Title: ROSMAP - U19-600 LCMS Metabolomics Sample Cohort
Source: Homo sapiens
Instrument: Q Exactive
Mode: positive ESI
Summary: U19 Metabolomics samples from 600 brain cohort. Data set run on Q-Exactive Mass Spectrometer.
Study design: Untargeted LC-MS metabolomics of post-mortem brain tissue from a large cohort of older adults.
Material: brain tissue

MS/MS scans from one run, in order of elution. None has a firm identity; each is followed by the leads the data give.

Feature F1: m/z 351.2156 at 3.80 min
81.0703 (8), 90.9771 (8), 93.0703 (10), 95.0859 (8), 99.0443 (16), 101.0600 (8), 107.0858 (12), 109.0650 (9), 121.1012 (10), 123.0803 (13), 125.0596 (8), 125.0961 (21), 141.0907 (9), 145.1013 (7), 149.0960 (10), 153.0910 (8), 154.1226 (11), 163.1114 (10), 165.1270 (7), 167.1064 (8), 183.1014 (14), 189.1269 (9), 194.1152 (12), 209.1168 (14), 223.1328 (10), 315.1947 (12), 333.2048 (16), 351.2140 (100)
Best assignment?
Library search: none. No formula scored well. Precursor loses H2O to 333.2048, 2 H2O to 315.1947. Small ions: 154.1226 C9H16NO+, 149.0960 C10H13O+, 145.1013 C11H13+, 125.0961 C8H13O+, 125.0596 C7H9O2+, 123.0803 C8H11O+, 121.1012 C9H13+, 109.0650 C7H9O+, 107.0858 C8H11+, 101.0600 C5H9O2+, 99.0443 C5H7O2+, 95.0859 C7H11+, 93.0703 C7H9+, 81.0703 C6H9+.

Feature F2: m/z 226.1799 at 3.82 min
55.0550 (15, C4H7+), 57.0707 (13, C4H9+), 67.0549 (16, C5H7+), 69.0705 (17, C5H9+), 81.0704 (39, C6H9+), 83.0861 (41, C6H11+), 90.9771 (94), 93.0703 (23, C7H9+), 95.0859 (34, C7H11+), 97.0653 (11, C6H9O+), 97.1016 (21, C7H13+), 107.0858 (36, C8H11+), 109.1015 (23, C8H13+), 111.0807 (14, C7H11O+), 121.1013 (29, C9H13+), 123.0805 (11, C8H11O+), 124.1122 (11, C8H14N+), 125.0961 (13, C8H13O+), 149.1323 (11, C11H17+), 163.1479 (44, C12H19+), 173.1323 (12, C13H17+), 180.1745 (95, C12H22N+), 181.1588 (14, C12H21O+), 181.1777 (12), 198.1851 (12, C12H24NO+), 208.1695 (21, C13H22NO+), 209.1534 (25, C13H21O2+), 226.1799 (100, precursor)
Best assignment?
Best ion formula, uncertain: C13H24NO2+.

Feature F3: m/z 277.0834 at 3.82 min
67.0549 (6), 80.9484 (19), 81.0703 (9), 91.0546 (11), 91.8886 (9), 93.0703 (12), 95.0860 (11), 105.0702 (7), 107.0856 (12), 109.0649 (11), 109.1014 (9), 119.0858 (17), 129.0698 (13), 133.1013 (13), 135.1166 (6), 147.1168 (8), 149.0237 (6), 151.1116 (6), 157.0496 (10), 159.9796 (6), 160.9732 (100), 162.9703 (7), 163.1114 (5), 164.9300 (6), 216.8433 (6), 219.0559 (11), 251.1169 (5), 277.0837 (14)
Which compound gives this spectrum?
Best ion formula, uncertain: C13H18KO4+. Another ion of the same compound would help confirm this.
